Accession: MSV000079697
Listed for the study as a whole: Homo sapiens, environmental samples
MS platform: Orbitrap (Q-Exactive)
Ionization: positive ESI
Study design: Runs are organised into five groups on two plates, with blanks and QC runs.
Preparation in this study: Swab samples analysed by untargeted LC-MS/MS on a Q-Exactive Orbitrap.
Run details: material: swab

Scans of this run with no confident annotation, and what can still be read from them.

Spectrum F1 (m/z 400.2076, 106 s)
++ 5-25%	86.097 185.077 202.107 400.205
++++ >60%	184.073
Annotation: Tentatively the lipid LPC 8:0;O (C16H34NO8P, [M+H]+). (p = 0.50).
Assigned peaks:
  86.097: C5H12N+
  184.073: C5H15NO4P+
  202.107: C9H16NO4+

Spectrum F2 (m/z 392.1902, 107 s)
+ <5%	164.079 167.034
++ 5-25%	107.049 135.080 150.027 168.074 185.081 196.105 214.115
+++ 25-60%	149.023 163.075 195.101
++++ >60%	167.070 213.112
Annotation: [M+NH4]+ of C17H26O9; a weak lead is Dihydrosyringin, COc1cc(CCCO)cc(OC)c1OC1OC(CO)C(O)C(O)C1O or something close to it. (p = 0.62).
Assigned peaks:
  107.049: C7H7O+
  149.023: C8H5O3+
  163.075: C10H11O2+
  167.034: C8H7O4+
  167.070: C9H11O3+
  185.081: C9H13O4+
  195.101: C11H15O3+
  213.112: C11H17O4+
Ranked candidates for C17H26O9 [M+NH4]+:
  Dihydrosyringin, COc1cc(CCCO)cc(OC)c1OC1OC(CO)C(O)C(O)C1O: 0.62
  something else: 0.38

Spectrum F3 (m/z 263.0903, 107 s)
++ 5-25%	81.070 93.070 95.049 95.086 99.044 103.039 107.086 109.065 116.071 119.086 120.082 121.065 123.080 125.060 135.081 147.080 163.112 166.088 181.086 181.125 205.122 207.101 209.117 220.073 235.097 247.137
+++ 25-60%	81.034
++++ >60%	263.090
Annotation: Neutral losses: CO to 235.097. By mass alone: 163.112 C11H15O+, 125.060 C7H9O2+, 121.065 C8H9O+, 119.086 C9H11+, 116.071 C5H10NO2+, 109.065 C7H9O+, 107.086 C8H11+, 103.039 C4H7O3+, 99.044 C5H7O2+, 95.086 C7H11+, 95.049 C6H7O+, 93.070 C7H9+, 81.070 C6H9+, 81.034 C5H5O+. No confident formula. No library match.

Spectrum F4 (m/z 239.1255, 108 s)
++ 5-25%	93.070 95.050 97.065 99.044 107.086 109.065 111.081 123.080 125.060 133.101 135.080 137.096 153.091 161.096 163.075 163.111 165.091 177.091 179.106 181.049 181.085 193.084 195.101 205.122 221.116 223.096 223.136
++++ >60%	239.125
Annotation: Best ion formula, uncertain: C11H20NaO4+. A better scan would help confirm this. (p = 0.69).
Assigned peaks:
  93.070: C7H9+
  95.050: C6H7O+
  97.065: C6H9O+
  99.044: C5H7O2+
  107.086: C8H11+
  109.065: C7H9O+
  111.081: C7H11O+
  125.060: C7H9O2+
  137.096: C9H13O+
  161.096: C11H13O+ (H7NaO3 lost)
  163.111: C11H15O+ (H5NaO3 lost)
  165.091: C10H13O2+ (CH7NaO2 lost)
  179.106: C11H15O2+ (H5NaO2 lost)
  193.084: C9H14NaO3+ (C2H6O lost)
  221.116: C11H18NaO3+ (H2O lost)
  239.125: precursor

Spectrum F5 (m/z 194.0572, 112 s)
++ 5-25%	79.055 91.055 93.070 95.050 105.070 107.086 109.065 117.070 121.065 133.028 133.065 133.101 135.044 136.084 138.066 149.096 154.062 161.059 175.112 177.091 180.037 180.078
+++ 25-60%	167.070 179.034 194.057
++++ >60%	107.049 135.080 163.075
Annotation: By mass alone: 138.066 C6H8N3O+, 121.065 C8H9O+, 117.070 C9H9+, 95.050 C6H7O+, 91.055 C7H7+, 79.055 C6H7+. No confident formula. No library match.

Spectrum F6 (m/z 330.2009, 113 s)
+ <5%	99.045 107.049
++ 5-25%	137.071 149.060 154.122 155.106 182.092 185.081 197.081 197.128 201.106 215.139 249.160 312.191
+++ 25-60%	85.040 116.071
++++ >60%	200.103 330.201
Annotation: Best ion formula, uncertain: C15H28N3O5+. A better scan would help confirm this. (p = 0.71).
Assigned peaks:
  85.040: C3H5N2O+
  99.045: C5H7O2+
  107.049: C7H7O+
  116.071: C5H10NO2+
  137.071: C7H9N2O+
  149.060: C9H9O2+
  154.122: C9H16NO+
  155.106: C9H15O2+
  182.092: C8H12N3O2+
  185.081: C9H13O4+
  197.081: C10H13O4+
  197.128: C10H17N2O2+
  200.103: C8H14N3O3+
  215.139: C10H19N2O3+
  249.160: C14H21N2O2+ (CH7NO3 lost)
  312.191: C15H26N3O4+ (H2O lost)
  330.201: precursor

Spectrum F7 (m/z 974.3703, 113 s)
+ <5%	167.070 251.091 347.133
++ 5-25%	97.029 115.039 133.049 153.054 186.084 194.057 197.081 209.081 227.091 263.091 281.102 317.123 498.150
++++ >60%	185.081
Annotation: Best ion formula, uncertain: C40H64NO26+. (p = 0.67).
Assigned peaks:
  97.029: C5H5O2+
  115.039: C5H7O3+
  133.049: C5H9O4+
  153.054: C8H9O3+
  167.070: C9H11O3+
  185.081: C9H13O4+
  197.081: C10H13O4+
  209.081: C11H13O4+
  227.091: C11H15O5+
  251.091: C13H15O5+
  263.091: C14H15O5+
  281.102: C14H17O6+
  317.123: C14H21O8+
  347.133: C15H23O9+
  498.150: C36H20NO2+

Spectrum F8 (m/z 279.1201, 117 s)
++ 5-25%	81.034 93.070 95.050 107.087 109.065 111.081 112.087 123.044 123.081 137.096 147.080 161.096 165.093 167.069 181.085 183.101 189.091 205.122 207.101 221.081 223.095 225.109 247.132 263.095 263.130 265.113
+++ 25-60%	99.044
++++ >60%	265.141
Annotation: Ion formula C13H20NaO5+; adduct and structure open. This ion alone may not settle the call. (p = 0.97).
Assigned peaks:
  81.034: C5H5O+
  93.070: C7H9+
  95.050: C6H7O+
  99.044: C5H7O2+
  109.065: C7H9O+
  111.081: C7H11O+
  123.044: C7H7O2+
  137.096: C9H13O+
  147.080: C10H11O+
  161.096: C11H13O+
  167.069: C7H12NaO3+
  181.085: C10H13O3+ (C3H7NaO2 lost)
  183.101: C10H15O3+ (C3H5NaO2 lost)
  189.091: C12H13O2+ (CH7NaO3 lost)
  205.122: C13H17O2+ (H3NaO3 lost)
  207.101: C12H15O3+ (CH5NaO2 lost)
  223.095: C12H15O4+ (CH5NaO lost)
  225.109: C10H18NaO4+ (C3H2O lost)

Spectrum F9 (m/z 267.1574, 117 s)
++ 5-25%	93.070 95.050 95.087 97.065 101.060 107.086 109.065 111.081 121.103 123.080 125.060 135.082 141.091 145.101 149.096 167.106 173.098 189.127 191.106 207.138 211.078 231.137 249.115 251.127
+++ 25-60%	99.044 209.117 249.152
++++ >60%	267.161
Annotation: Likely formula C15H22O4 ([M+H]+, ion C15H23O4+). (p = 0.80).
Assigned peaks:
  93.070: C7H9+
  95.050: C6H7O+
  97.065: C6H9O+
  99.044: C5H7O2+
  101.060: C5H9O2+
  107.086: C8H11+
  109.065: C7H9O+
  111.081: C7H11O+
  125.060: C7H9O2+
  141.091: C8H13O2+
  145.101: C11H13+
  167.106: C10H15O2+
  189.127: C13H17O+ (C2H6O3 lost)
  191.106: C12H15O2+ (C3H8O2 lost)
  207.138: C13H19O2+ (C2H4O2 lost)
  209.117: C12H17O3+ (C3H6O lost)
  231.137: C15H19O2+ (2 H2O lost)
  251.127: C14H19O4+ (CH4 lost)
  267.161: precursor

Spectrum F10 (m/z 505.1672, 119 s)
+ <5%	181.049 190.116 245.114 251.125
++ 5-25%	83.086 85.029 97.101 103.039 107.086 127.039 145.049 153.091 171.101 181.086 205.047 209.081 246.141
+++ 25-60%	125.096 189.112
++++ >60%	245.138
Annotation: [M+Na]+ of C23H30O11; a weak lead is Hovetrichoside A, COc1cc(C(CO)C(OC2OC(CO)C(O)C(O)C2O)c2ccc(O)c(OC)c2)ccc1O or something close to it. A better scan would help confirm this. (p = 0.56).
Assigned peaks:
  83.086: C6H11+
  85.029: C4H5O2+
  97.101: C7H13+
  103.039: C4H7O3+
  107.086: C8H11+
  127.039: C6H7O3+
  145.049: C6H9O4+
  171.101: C9H15O3+
  181.049: C9H9O4+
  181.086: C10H13O3+
  189.112: C9H17O4+
  205.047: C9H10NaO4+
  209.081: C11H13O4+
  245.114: C13H18NaO3+
  245.138: C12H21O5+
  251.125: C12H20NaO4+
Ranked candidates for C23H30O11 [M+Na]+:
  Hovetrichoside A, COc1cc(C(CO)C(OC2OC(CO)C(O)C(O)C2O)c2ccc(O)c(OC)c2)ccc1O: 0.56
  something else: 0.44

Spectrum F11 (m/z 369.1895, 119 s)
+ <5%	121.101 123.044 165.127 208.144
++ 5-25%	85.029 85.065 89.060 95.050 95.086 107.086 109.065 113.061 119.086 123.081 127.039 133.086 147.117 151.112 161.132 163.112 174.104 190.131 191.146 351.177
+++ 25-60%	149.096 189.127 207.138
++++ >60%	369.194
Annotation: Neutral losses: C6H10O5 to 207.138, C6H12O6 to 189.127. Ranked ion formulas (unconfirmed): C19H29O7+ 0.85. Assuming C19H29O7+: peaks explained: 207.138 C13H19O2+, 189.127 C13H17O+, 165.127 C11H17O+, 163.112 C11H15O+, 161.132 C12H17+, 151.112 C10H15O+, 147.117 C11H15+, 127.039 C6H7O3+, 123.044 C7H7O2+, 119.086 C9H11+, 109.065 C7H9O+, 107.086 C8H11+, 95.086 C7H11+, 95.050 C6H7O+, 89.060 C4H9O2+, 85.065 C5H9O+, 85.029 C4H5O2+. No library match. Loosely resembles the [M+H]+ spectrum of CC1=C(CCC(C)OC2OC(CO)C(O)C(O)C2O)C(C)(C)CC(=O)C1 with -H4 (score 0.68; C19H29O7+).

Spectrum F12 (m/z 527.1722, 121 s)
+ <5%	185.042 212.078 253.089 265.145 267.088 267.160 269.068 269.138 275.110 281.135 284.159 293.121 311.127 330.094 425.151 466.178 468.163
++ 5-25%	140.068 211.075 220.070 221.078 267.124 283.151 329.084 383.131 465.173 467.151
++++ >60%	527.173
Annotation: Likely formula C22H32O13 ([M+Na]+, ion C22H32NaO13+). (p = 0.78).
Assigned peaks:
  185.042: C6H10NaO5+
  211.075: C14H11O2+
  220.070: C10H13NaO4+•
  221.078: C10H14NaO4+
  267.124: C14H19O5+
  267.160: C15H23O4+
  269.138: C14H21O5+
  275.110: C10H20NaO7+
  281.135: C13H22NaO5+
  283.151: C13H24NaO5+
  293.121: C10H22NaO8+
  329.084: C12H18NaO9+
  383.131: C16H24NaO9+
  465.173: C21H30NaO10+ (CH2O3 lost)
  467.151: C20H28NaO11+ (C2H4O2 lost)
  527.173: precursor
Ranked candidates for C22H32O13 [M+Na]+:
  COc1cc(CC(O)CO)ccc1OC1OC(COC(=O)CC(C)(O)CC(=O)O)C(O)C(O)C1O (in silico): 0.10
  something else: 0.90

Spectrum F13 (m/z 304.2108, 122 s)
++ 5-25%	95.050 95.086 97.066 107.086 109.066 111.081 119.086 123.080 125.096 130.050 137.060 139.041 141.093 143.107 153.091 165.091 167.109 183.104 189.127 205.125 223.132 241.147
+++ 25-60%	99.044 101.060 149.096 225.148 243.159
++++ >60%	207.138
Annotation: Likely formula C15H26O5 ([M+NH4]+, ion C15H30NO5+). A better scan would help confirm this. (p = 0.74).
Assigned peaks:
  95.050: C6H7O+
  95.086: C7H11+
  99.044: C5H7O2+
  101.060: C5H9O2+
  107.086: C8H11+
  111.081: C7H11O+
  119.086: C9H11+
  137.060: C8H9O2+
  143.107: C8H15O2+
  165.091: C10H13O2+
  189.127: C13H17O+
  207.138: C13H19O2+ (C2H11NO3 lost)
  223.132: C13H19O3+ (C2H11NO2 lost)
  225.148: C13H21O3+ (C2H9NO2 lost)
  243.159: C13H23O4+ (C2H7NO lost)

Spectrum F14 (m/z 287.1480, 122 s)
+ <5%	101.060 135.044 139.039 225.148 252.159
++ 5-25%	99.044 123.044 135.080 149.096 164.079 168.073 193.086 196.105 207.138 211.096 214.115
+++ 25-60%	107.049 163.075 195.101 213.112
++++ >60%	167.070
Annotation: Likely formula C14H22O6 ([M+H]+, ion C14H23O6+). (p = 0.88).
Assigned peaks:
  99.044: C5H7O2+
  101.060: C5H9O2+
  107.049: C7H7O+
  123.044: C7H7O2+
  135.044: C8H7O2+
  139.039: C7H7O3+
  167.070: C9H11O3+
  193.086: C11H13O3+ (C3H10O3 lost)
  195.101: C11H15O3+ (C3H8O3 lost)
  207.138: C13H19O2+ (CH4O4 lost)
  211.096: C11H15O4+ (C3H8O2 lost)
  213.112: C11H17O4+ (C3H6O2 lost)
  225.148: C13H21O3+ (CH2O3 lost)
Ranked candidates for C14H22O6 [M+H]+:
  COc1cc(CCCO)cc(OC)c1OC(CO)CO: 0.14
  something else: 0.86

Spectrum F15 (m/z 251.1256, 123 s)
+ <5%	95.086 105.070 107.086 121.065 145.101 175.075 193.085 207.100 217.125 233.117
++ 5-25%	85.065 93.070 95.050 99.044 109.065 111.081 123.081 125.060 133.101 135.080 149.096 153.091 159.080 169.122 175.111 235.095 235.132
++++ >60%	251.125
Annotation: Best ion formula, uncertain: C12H20NaO4+. A better scan would help confirm this. (p = 0.81).
Assigned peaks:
  85.065: C5H9O+
  93.070: C7H9+
  95.050: C6H7O+
  95.086: C7H11+
  99.044: C5H7O2+
  105.070: C8H9+
  107.086: C8H11+
  109.065: C7H9O+
  111.081: C7H11O+
  121.065: C8H9O+
  125.060: C7H9O2+
  145.101: C11H13+
  159.080: C11H11O+ (CH9NaO3 lost)
  169.122: C10H17O2+ (C2H3NaO2 lost)
  175.111: C12H15O+ (H5NaO3 lost)
  207.100: C10H16NaO3+ (C2H4O lost)
  235.095: C11H16NaO4+ (CH4 lost)
  251.125: precursor

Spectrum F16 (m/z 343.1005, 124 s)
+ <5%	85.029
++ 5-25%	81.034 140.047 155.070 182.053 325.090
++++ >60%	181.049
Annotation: [M+H-H2O]+ of C15H20O10; a weak lead is COc1cc(C(=O)OCC2OC(O)C(O)C(O)C2O)cc(OC)c1O or something close to it. (p = 0.61).
Assigned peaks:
  81.034: C5H5O+
  85.029: C4H5O2+
  155.070: C8H11O3+
  181.049: C9H9O4+
  325.090: C15H17O8+ (H2O lost)
Ranked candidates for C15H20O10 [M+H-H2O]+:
  COc1cc(C(=O)OCC2OC(O)C(O)C(O)C2O)cc(OC)c1O: 0.61
  Benzoic acid + 1O, 2MeO, O-Hex, COc1cc(C(=O)OC2OC(CO)C(O)C(O)C2O)cc(OC)c1O: 0.04
  something else: 0.35

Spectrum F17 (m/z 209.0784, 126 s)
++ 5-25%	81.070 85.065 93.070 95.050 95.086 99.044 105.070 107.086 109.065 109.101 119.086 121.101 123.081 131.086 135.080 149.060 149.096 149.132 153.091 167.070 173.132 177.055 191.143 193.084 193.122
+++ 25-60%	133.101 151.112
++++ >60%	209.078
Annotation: Likely formula C9H14O4 ([M+Na]+, ion C9H14NaO4+). This ion alone may not settle the call. (p = 0.80).
Assigned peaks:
  81.070: C6H9+
  85.065: C5H9O+
  93.070: C7H9+
  95.050: C6H7O+
  95.086: C7H11+
  99.044: C5H7O2+
  105.070: C8H9+
  107.086: C8H11+
  109.065: C7H9O+
  149.060: C9H9O2+ (H5NaO2 lost)
  167.070: C9H11O3+ (H3NaO lost)
  209.078: precursor

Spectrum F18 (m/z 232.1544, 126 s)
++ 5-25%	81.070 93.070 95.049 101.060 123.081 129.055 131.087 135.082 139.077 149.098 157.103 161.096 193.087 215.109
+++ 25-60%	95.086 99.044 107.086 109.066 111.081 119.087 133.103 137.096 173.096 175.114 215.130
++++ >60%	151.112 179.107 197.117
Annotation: Likely formula C11H18O4 ([M+NH4]+, ion C11H22NO4+).

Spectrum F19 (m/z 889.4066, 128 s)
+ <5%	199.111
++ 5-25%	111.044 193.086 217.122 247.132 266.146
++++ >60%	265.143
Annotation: [2M+H]+ of C21H32O10; a weak lead is dihydrophaseic acid 4-O-glucoside, CC(C=CC1(O)C2(C)COC1(C)CC(OC1OC(CO)C(O)C(O)C1O)C2)=CC(=O)O or something close to it. This ion alone may not settle the call. (p = 0.56).
Assigned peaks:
  111.044: C6H7O2+
  193.086: C11H13O3+
  199.111: C14H15O+
  217.122: C14H17O2+
  247.132: C15H19O3+
  265.143: C15H21O4+
